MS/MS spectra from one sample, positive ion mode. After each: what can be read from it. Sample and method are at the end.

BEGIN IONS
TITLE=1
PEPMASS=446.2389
81.0684 67 C6H9+
102.0927 999 C5H12NO+
103.0956 88
123.1173 390 C9H15+
128.1074 93 C7H14NO+
145.0501 201 C6H9O4+
184.1723 51
446.2376 423 C21H36NO9+ precursor
END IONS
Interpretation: Best ion formula, uncertain: C21H36NO9+. RT 2.9 min.
Ranked candidates for C21H35NO9 [M+H]+: 0.21 CC1(C)CC(OC(=O)CCC(=O)OCCOC(=O)CCC(=O)O)CC(C)(C)N1CCO (in silico); 0.79 not listed

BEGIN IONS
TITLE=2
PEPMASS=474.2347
81.0710 37
115.0405 45 C5H7O3+
123.1173 123 C9H15+
159.0665 58 C7H11O4+
203.0567 243 C8H11O6+
216.1236 168 C10H18NO4+
260.1145 999 C11H18NO6+
261.1163 155
286.1292 39
474.2350 89 C22H36NO10+ precursor
END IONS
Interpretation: Best ion formula, uncertain: C22H36NO10+. RT 3.1 min.

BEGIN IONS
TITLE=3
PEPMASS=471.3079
81.0716 50 C6H9+
102.0923 999 C5H12NO+
103.0963 64
123.1171 277 C9H15+
124.1174 29
128.1063 65 C7H14NO+
184.1723 90
302.1934 38
424.3047 53
471.3070 537 C24H43N2O7+ precursor
END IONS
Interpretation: Likely formula C24H42N2O7 ([M+H]+, ion C24H43N2O7+). RT 4.7 min.

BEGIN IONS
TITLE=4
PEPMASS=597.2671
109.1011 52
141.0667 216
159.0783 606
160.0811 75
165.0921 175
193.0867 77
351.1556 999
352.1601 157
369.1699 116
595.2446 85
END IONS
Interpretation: Tentative formulas, best first: C28H41N2O12+ (94% of fragment height). RT 5.2 min.

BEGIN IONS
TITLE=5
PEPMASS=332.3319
91.0548 74 C7H7+
117.0709 44 C9H9+
119.0867 999 C9H11+
120.0897 130
212.2382 117 C14H30N+
332.3325 100 C23H42N+ precursor
END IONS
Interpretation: Likely dodecyl-[(4-ethylphenyl)methyl]-dimethylazanium, CCCCCCCCCCCC[N+](C)(C)Cc1ccc(CC)cc1 or a close isomer (C23H42N, [M]+). Likely class: Benzene and substituted derivatives. RT 7.0 min.
Ranked candidates for C23H42N [M]+: 0.72 dodecyl-[(4-ethylphenyl)methyl]-dimethylazanium, CCCCCCCCCCCC[N+](C)(C)Cc1ccc(CC)cc1; 0.28 not listed

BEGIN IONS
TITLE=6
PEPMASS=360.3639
91.0540 126 C7H7+
104.0598 40
117.0710 42 C9H9+
119.0861 999 C9H11+
120.0885 86
240.2684 194 C16H34N+
241.2780 38
242.2858 50 C16H36N+
360.3659 144 C25H46N+ precursor
END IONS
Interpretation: [M]+ of C25H46N; a weak lead is (4-ethylphenyl)methyl-dimethyl-tetradecylazanium, CCCCCCCCCCCCCC[N+](C)(C)Cc1ccc(CC)cc1 or something close to it. RT 7.7 min.
Ranked candidates for C25H46N [M]+: 0.62 (4-ethylphenyl)methyl-dimethyl-tetradecylazanium, CCCCCCCCCCCCCC[N+](C)(C)Cc1ccc(CC)cc1; 0.38 not listed

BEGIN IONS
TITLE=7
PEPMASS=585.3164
107.0514 56
141.0664 123 C6H9N2O2+
149.0609 48 C9H9O2+
159.0778 999 C6H11N2O3+
160.0796 68
163.1120 75 C11H15O+
307.1300 424
308.1330 84
325.1401 68
363.1898 47 C19H27N2O5+
END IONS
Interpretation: [M+H]+ of C32H44N2O8, probably CC(C)(C)c1cc(CCC(=O)OCCNC(=O)C(=O)NCCOC(=O)CCc2ccc(O)c(C(C)(C)C)c2)ccc1O. Likely class: Carboxylic acids and derivatives. RT 8.3 min.
Ranked candidates for C32H44N2O8 [M+H]+: 0.71 CC(C)(C)c1cc(CCC(=O)OCCNC(=O)C(=O)NCCOC(=O)CCc2ccc(O)c(C(C)(C)C)c2)ccc1O; 0.29 not listed

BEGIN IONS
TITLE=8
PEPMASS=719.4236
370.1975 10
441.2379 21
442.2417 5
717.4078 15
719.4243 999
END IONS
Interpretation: Likely Antioxidant 697, CC(C)(C)c1cc(CCC(=O)OCCNC(=O)C(=O)NCCOC(=O)CCc2cc(C(C)(C)C)c(O)c(C(C)(C)C)c2)cc(C(C)(C)C)c1O or a close isomer (C40H60N2O8, [M+Na]+). RT 8.4 min.
Ranked candidates for C40H60N2O8 [M+Na]+: 0.49 Antioxidant 697, CC(C)(C)c1cc(CCC(=O)OCCNC(=O)C(=O)NCCOC(=O)CCc2cc(C(C)(C)C)c(O)c(C(C)(C)C)c2)cc(C(C)(C)C)c1O; 0.51 not listed

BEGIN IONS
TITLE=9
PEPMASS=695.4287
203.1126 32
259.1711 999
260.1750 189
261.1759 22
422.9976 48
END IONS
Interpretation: Not annotated. RT 8.4 min.

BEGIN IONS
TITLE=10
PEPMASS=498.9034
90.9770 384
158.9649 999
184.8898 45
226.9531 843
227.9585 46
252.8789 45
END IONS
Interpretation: Likely salt cluster ion: C7H3O10F6Na6+. RT 12.1 min.

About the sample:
MS platform: maXis
Sample metadata: run type: blank; method: C18 RP-UHPLC, positive, Bruker maXis Impact
Project: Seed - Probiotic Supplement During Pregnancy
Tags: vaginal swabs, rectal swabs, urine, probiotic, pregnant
